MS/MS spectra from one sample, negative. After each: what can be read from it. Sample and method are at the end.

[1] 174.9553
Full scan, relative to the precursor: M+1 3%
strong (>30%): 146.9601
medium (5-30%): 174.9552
Reads as inorganic or metal-containing ion. Elutes at 122 s. Collision energy 21.5.

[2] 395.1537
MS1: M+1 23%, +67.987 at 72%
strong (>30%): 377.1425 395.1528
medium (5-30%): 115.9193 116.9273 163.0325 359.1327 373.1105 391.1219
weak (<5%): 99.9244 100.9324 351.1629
Precursor loses H2O to 377.1425. Formula candidates: C20H27O6S- (score 0.53, explains 29%); C22H24N2O3P- (score 0.47, explains 32%). If right, neutral C20H28O6S, [M-H]-. Assuming C20H27O6S-: assigned ions: 377.1425 C20H25O5S-, 359.1327 C20H23O4S-, 351.1629 C19H27O4S-. Elutes at 122 s. Collision energy 21.5.

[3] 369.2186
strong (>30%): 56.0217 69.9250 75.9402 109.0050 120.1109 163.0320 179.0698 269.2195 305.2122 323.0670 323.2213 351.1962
Best ion formula, uncertain: C22H29N2O3-. This scan alone may not settle the call. The spectrum may be mixed. Elutes at 122 s. Collision energy 21.5.

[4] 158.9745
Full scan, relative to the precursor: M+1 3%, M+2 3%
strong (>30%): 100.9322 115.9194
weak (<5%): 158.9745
Reads as inorganic or metal-containing ion. Elutes at 123 s. Collision energy 21.5.

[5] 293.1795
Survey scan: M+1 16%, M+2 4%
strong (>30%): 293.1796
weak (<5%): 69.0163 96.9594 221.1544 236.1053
C14H29O4S-; most likely C14H30O4S as [M-H]-. No structure assigned. Elutes at 123 s. Collision energy 21.5.

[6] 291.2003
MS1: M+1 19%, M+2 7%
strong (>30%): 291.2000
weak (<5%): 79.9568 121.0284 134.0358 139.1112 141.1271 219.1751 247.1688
Best ion formula, uncertain: C15H31O3S-. Elutes at 123 s. Collision energy 21.5.

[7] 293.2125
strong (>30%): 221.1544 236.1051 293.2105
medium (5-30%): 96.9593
The ion is C18H29O3-. This scan alone may not settle the call. The spectrum may be mixed. Elutes at 123 s. Collision energy 21.5.

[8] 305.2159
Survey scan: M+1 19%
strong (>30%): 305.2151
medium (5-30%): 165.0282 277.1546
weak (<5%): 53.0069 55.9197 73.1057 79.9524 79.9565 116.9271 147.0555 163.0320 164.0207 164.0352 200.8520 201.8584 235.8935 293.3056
The ion is C16H33O3S-. This scan alone may not settle the call. Elutes at 123 s. Collision energy 21.5.

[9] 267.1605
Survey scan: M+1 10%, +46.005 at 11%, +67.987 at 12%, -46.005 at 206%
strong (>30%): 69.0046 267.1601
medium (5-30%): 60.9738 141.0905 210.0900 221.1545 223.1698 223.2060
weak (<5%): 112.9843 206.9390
The ion is C15H23O4-. This scan alone may not settle the call. Elutes at 124 s. Collision energy 21.5.

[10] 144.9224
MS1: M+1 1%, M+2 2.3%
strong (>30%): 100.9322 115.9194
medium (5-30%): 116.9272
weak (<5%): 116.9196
Reads as inorganic or metal-containing ion. Elutes at 124 s. Collision energy 21.5.

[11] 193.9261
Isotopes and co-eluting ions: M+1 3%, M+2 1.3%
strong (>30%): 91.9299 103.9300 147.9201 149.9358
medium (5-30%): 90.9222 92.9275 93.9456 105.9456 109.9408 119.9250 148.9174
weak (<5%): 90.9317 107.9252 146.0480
Reads as inorganic or metal-containing ion. Elutes at 125 s. Collision energy 21.5.

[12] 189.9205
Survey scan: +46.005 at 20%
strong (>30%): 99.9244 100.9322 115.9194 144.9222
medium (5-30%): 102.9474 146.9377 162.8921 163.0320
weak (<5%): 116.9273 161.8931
Reads as inorganic or metal-containing ion. Elutes at 125 s. Collision energy 21.5.

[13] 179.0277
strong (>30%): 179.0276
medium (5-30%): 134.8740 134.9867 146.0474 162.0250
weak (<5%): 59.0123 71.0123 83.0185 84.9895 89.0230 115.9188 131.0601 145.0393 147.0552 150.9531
Precursor loses H2S to 145.0393. Elutes at 125 s. Collision energy 21.5.

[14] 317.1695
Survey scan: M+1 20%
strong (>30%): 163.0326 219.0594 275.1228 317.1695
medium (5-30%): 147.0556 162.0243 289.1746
Precursor loses CO to 289.1746, C3H6 to 275.1228. Elutes at 125 s. Collision energy 21.5.

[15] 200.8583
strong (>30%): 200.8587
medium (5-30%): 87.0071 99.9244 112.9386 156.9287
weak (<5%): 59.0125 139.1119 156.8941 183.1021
Reads as inorganic or metal-containing ion. The spectrum may be mixed. Elutes at 125 s. Collision energy 21.5.

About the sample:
Organism: Solanum lycopersicum
Mass spectrometer: Thermo Q Exactive Plus Orbitrap
Extract: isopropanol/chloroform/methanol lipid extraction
Strain: Moneymaker
Method: C30 reversed phase, negative mode
Material: roots
Treatment: control (no waterlogging)
Sample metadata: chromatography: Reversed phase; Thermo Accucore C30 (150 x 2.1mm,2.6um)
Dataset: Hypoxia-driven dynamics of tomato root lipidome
